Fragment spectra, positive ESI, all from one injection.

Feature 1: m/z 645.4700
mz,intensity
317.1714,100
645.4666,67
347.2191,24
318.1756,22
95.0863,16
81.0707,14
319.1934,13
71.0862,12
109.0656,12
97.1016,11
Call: Low-mass fragments fit 97.1016 C7H13+, 95.0863 C7H11+, 81.0707 C6H9+, 71.0862 C5H11+. tR 5.8 min.

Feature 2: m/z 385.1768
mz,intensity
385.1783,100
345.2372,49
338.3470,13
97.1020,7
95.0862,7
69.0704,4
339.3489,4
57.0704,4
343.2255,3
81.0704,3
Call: Low-mass fragments fit 97.1020 C7H13+, 95.0862 C7H11+, 81.0704 C6H9+, 69.0704 C5H9+, 57.0704 C4H9+. tR 5.8 min.

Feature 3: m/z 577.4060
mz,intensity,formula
577.4062,100,C32H58NaO7+ precursor
321.1660,12,C16H26NaO5+
223.0965,3,C12H15O4+
95.0863,3,C7H11+
293.1406,3,C16H21O5+
477.3622,3,
163.0747,1,C10H11O2+
81.0704,1,C6H9+
322.1760,1,
235.1336,1,C14H19O3+
Call: Ion C32H58NaO7+, likely [M+Na]+ of C32H58O7; structure open. tR 5.9 min.

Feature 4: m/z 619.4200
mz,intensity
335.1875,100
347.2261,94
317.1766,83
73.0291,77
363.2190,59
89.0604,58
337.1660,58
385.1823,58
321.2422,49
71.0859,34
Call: Low-mass fragments fit 89.0604 C4H9O2+, 73.0291 C3H5O2+, 71.0859 C5H11+. tR 5.9 min.

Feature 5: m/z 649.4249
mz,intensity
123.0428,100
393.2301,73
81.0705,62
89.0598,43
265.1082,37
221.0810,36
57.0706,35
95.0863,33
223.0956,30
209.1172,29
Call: Low-mass fragments fit 95.0863 C7H11+, 89.0598 C4H9O2+, 81.0705 C6H9+, 57.0706 C4H9+. tR 5.9 min.

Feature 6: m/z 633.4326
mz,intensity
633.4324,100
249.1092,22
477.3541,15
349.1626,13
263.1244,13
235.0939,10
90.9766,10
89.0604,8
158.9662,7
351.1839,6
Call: Low-mass fragments fit 89.0604 C4H9O2+. tR 5.9 min.

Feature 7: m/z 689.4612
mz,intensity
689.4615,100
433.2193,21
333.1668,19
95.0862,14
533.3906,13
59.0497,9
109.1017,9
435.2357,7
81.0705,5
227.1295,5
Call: Low-mass fragments fit 109.1017 C8H13+, 95.0862 C7H11+, 81.0705 C6H9+, 59.0497 C3H7O+. tR 5.9 min.

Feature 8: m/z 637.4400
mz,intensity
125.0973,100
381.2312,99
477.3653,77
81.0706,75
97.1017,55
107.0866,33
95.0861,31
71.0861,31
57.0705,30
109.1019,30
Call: Low-mass fragments fit 109.1019 C8H13+, 107.0866 C8H11+, 97.1017 C7H13+, 95.0861 C7H11+, 81.0706 C6H9+, 71.0861 C5H11+, 57.0705 C4H9+. tR 5.9 min.

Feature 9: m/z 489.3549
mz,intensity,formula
233.1145,100,C12H18NaO3+
361.1922,32,
489.3549,30,C28H50NaO5+ precursor
417.2551,16,
234.1180,16,
305.1290,11,
473.3177,11,
249.0676,4,
362.1959,4,
448.3254,3,
Call: Ion C28H50NaO5+, likely [M+Na]+ of C28H50O5; structure open. tR 5.9 min.

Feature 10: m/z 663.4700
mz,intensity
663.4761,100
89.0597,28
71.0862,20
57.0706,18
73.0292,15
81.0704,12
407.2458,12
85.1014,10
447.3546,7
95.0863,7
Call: Low-mass fragments fit 95.0863 C7H11+, 89.0597 C4H9O2+, 85.1014 C6H13+, 81.0704 C6H9+, 73.0292 C3H5O2+, 71.0862 C5H11+, 57.0706 C4H9+. tR 5.9 min.

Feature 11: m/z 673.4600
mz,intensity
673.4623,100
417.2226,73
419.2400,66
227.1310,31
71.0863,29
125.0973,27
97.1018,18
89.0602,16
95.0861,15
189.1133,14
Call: Low-mass fragments fit 97.1018 C7H13+, 95.0861 C7H11+, 89.0602 C4H9O2+, 71.0863 C5H11+. tR 5.9 min.

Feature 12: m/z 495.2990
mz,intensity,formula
495.2983,100,C29H45NaO3P+ precursor
57.0703,48,C4H9+
71.0863,32,C5H11+
158.9653,12,
85.1016,10,C6H13+
89.0602,10,
90.9771,10,
133.0871,8,
95.0862,8,C7H11+
394.7952,6,
Call: Ion C29H45NaO3P+, likely [M+Na]+ of C29H45O3P; structure open. This ion alone may not settle the call. tR 5.9 min.

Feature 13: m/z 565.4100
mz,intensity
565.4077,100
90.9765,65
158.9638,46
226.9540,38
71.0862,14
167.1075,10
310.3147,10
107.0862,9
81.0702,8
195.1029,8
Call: Low-mass fragments fit 107.0862 C8H11+, 81.0702 C6H9+, 71.0862 C5H11+. tR 5.9 min.

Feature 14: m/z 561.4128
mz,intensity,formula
561.4127,100,C32H58NaO6+ precursor
307.1863,27,C16H28NaO4+
277.1443,13,C16H21O4+
263.1647,11,C16H23O3+
90.9774,11,
305.1759,9,C18H25O4+
233.1172,4,C14H17O3+
89.0604,3,
95.0863,3,C7H11+
81.0702,3,C6H9+
Call: Best ion formula, uncertain: C32H58NaO6+. This ion alone may not settle the call. tR 5.9 min.

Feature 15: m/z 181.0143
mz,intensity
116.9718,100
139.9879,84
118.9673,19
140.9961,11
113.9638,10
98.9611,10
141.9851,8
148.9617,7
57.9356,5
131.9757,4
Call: Likely inorganic or metal-containing ion. tR 5.9 min.

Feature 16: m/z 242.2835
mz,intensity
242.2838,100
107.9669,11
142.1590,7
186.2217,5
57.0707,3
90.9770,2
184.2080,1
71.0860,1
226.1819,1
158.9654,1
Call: Ion formula C16H36N+; adduct and structure open. tR 6.0 min.

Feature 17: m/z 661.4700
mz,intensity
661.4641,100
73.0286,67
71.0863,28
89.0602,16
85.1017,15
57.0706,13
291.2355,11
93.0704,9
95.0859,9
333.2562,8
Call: Low-mass fragments fit 95.0859 C7H11+, 93.0704 C7H9+, 89.0602 C4H9O2+, 85.1017 C6H13+, 73.0286 C3H5O2+, 71.0863 C5H11+, 57.0706 C4H9+. tR 6.0 min.

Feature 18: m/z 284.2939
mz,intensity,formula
284.2939,100,C18H38NO+ precursor
84.0808,14,C5H10N+
69.0701,11,C5H9+
70.0653,10,C4H8N+
57.0702,9,C4H9+
83.0855,8,C6H11+
55.0546,8,C4H7+
97.1011,7,C7H13+ (loss of C11H25NO)
80.9479,5,
71.0857,5,C5H11+
Call: Ion C18H38NO+, likely [M+H]+ of C18H37NO; structure open. tR 6.0 min.
Structure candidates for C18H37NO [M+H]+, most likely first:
- N-octadecylidenehydroxylamine, CCCCCCCCCCCCCCCCCC=NO, p=18%
- not listed, p=82%

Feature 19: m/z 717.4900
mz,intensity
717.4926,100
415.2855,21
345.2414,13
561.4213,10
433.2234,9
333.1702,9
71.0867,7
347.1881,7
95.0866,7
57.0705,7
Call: Low-mass fragments fit 95.0866 C7H11+, 71.0867 C5H11+, 57.0705 C4H9+. tR 6.0 min.

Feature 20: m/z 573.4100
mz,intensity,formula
317.1716,100,C17H26NaO4+
573.4124,22,C33H58NaO6+ precursor
318.1746,17,
73.0293,6,C3H5O2+
89.0605,5,
133.0878,4,
317.1378,4,C16H22NaO5+
57.0704,3,
Call: Ion C33H58NaO6+, likely [M+Na]+ of C33H58O6; structure open. tR 6.0 min.

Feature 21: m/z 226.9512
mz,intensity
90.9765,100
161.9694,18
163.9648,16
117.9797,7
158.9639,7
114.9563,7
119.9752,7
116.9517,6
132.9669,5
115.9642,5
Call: Likely inorganic or metal-containing ion. tR 6.0 min.

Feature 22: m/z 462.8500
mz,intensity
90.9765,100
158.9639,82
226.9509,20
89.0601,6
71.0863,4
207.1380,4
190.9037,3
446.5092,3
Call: Likely salt cluster ion: C4H8O10Cl2Na6K+. tR 6.1 min.

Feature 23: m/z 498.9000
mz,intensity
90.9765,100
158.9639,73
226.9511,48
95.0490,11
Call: Likely salt cluster ion: C7H3O10F6Na6+. tR 6.1 min.

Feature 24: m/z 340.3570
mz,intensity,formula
340.3571,100,C22H46NO+ precursor
88.0757,16,C4H10NO+
57.0707,3,C4H9+
301.0762,2,
71.0862,1,C5H11+
301.1443,1,
299.1244,1,
184.8918,1,
284.2969,1,C18H38NO+ (loss of C4H8)
90.9771,1,
Call: Best ion formula, uncertain: C22H46NO+. A better scan would help confirm this. tR 6.1 min.
Structure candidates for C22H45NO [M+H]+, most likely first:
- Docosanamide, CCCCCCCCCCCCCCCCCCCCCC(N)=O, p=34%
- not listed, p=66%

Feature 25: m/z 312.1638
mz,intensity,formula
73.0286,100,C3H5O2+
239.1489,59,C10H23O6+ (loss of C2H3NO2)
89.0605,40,C4H9O2+
133.0860,29,C6H13O3+ (loss of C6H13NO5)
268.0960,24,
107.9681,22,
90.9774,16,
286.1107,8,
267.1463,6,
240.1543,6,
Call: Ion C12H26NO8+, likely [M+NH4]+ of C12H22O8; structure open. tR 6.1 min.
Structure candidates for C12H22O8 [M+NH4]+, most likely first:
- O=COCCOCCOCCOCCOCCOC=O (in silico), p=16%
- O=C(O)CCOCCOCCOCCOCCC(=O)O, p=5%
- not listed, p=79%

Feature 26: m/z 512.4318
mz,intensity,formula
99.0440,100,C5H7O2+
211.1360,96,
193.1225,89,C12H17O2+
175.1116,68,C12H15O+
133.1012,55,C10H13+
101.0596,49,C5H9O2+
113.0610,29,C6H9O2+
85.0656,24,C5H9O+
212.1389,23,
147.1187,21,
Call: Best ion formula, uncertain: C30H58NO5+. tR 6.1 min.

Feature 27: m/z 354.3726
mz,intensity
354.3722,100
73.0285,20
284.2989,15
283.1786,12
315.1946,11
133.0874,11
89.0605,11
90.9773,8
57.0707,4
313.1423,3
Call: Best ion formula, uncertain: C23H48NO+. A better scan would help confirm this. tR 6.1 min.

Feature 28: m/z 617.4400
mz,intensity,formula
617.4396,100,C35H62NaO7+ precursor
333.1664,86,
345.2375,58,C20H34NaO3+
335.1821,30,
73.0286,20,C3H5O2+
334.1756,18,
346.2459,14,
89.0605,13,
133.0873,7,
71.0863,5,C5H11+
Call: Best ion formula, uncertain: C35H62NaO7+. This ion alone may not settle the call. tR 6.1 min.

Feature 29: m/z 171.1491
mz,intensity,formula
171.1491,100,C9H19N2O+ precursor
89.0709,80,C3H9N2O+ (loss of C6H10)
72.0446,48,C3H6NO+ (loss of C6H13N)
83.0864,14,C6H11+ (loss of C3H8N2O)
55.0551,5,C4H7+ (loss of C5H12N2O)
Call: Ion C9H19N2O+, likely [M+H]+ of C9H18N2O; structure open. tR 6.1 min.
Structure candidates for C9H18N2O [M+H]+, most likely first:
- 3-Cyclohexyl-1,1-dimethylurea, CN(C)C(=O)NC1CCCCC1, p=27%
- not listed, p=73%

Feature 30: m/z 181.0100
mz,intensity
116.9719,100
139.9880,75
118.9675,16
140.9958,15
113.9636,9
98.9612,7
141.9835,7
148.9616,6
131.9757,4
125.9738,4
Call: Likely inorganic or metal-containing ion. tR 6.1 min.

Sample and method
Organism or sample type: Homo sapiens
Mass spectrometer: Q Exactive
Preparation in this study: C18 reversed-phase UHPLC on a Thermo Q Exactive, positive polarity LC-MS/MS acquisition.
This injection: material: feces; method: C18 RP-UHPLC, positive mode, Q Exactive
Project: ONR HumanStudy
Repository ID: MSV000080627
